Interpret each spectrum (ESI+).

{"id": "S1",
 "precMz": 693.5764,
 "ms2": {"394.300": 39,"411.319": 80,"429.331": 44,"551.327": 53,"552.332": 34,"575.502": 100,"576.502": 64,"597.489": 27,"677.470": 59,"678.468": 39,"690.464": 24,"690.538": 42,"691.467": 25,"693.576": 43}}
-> Ranked ion formulas (unconfirmed): C41H77N2O6+ (score 0.10, explains 43%). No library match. Retention time: 9.9 min.

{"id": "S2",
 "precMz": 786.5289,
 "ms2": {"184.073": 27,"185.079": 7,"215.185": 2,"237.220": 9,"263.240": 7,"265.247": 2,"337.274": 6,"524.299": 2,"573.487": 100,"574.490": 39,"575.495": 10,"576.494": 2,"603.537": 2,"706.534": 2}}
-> Probably PS 36:3, C42H76NO10P, as [M+H]+. Retention time: 10.0 min.
Fragment ions: 573.487 C37H65O4+ | 337.274 C21H37O3+ | 184.073 C5H15NO4P+

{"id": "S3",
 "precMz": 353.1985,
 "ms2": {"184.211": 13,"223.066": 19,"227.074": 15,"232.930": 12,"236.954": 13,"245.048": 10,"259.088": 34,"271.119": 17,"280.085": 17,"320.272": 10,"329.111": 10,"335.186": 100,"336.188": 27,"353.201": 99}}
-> Ranked ion formulas (unconfirmed): C18H30N2O3P+ (score 0.19, explains 22%). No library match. Retention time: 7.1 min.

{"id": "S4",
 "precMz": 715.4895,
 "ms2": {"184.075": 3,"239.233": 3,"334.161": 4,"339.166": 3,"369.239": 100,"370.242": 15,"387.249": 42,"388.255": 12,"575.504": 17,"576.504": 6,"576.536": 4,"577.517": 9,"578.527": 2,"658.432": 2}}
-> Best ion formula, uncertain: C44H68NaO6+. Retention time: 8.6 min.
Fragment ions: 387.249 C22H36NaO4+ | 369.239 C22H34NaO3+

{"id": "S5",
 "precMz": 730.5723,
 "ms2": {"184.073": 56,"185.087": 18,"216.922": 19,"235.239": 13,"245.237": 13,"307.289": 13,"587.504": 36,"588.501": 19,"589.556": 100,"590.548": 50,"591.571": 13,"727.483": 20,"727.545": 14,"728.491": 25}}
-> Best ion formula, uncertain: C41H81NO7P+. Retention time: 12.1 min.
Fragment ions: 591.571 C39H75O3+ | 590.548 C38H72NO3+ | 589.556 C39H73O3+ | 587.504 C38H67O4+ | 184.073 C5H15NO4P+

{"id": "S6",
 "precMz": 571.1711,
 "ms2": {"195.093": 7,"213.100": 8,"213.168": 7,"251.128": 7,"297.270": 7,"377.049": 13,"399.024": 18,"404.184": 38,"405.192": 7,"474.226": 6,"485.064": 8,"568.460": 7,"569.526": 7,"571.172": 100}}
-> Ranked ion formulas (unconfirmed): C26H32N2NaO9S+ (score 0.12, explains 69%). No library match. Retention time: 8.4 min.

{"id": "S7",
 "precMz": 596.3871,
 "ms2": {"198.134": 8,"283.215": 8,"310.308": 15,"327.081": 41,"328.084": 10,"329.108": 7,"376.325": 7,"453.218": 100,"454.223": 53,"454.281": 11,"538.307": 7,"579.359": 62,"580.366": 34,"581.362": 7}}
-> C36H55NO4P+; most likely C36H51O4P as [M+NH4]+. No structure assigned. Retention time: 10.6 min.
Chance of each structure for C36H51O4P [M+NH4]+: bis(4-nonylphenyl) phenyl phosphate, CCCCCCCCCc1ccc(OP(=O)(Oc2ccccc2)Oc2ccc(CCCCCCCCC)cc2)cc1, p=6% | bis(2-nonylphenyl) phenyl phosphate, CCCCCCCCCc1ccccc1OP(=O)(Oc1ccccc1)Oc1ccccc1CCCCCCCCC, p=6% | something else, p=88%
Fragment ions: 580.366 C36H53O4P+• | 579.359 C36H52O4P+ loss of NH3 | 538.307 C32H45NO4P+ loss of C4H10 | 453.218 C27H34O4P+

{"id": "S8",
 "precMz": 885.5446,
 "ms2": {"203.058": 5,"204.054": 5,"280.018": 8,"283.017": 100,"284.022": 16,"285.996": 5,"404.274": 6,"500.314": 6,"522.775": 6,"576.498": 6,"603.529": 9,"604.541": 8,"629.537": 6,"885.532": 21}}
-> The ion is C45H83NaO13P+. This scan alone may not settle the call. Retention time: 12.2 min.

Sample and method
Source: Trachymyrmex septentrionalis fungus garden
Instrument: maXis
Material: fungus garden
Extract: dichloromethane/methanol
Method: C18 reversed phase, ESI, maXis Q-TOF
Title: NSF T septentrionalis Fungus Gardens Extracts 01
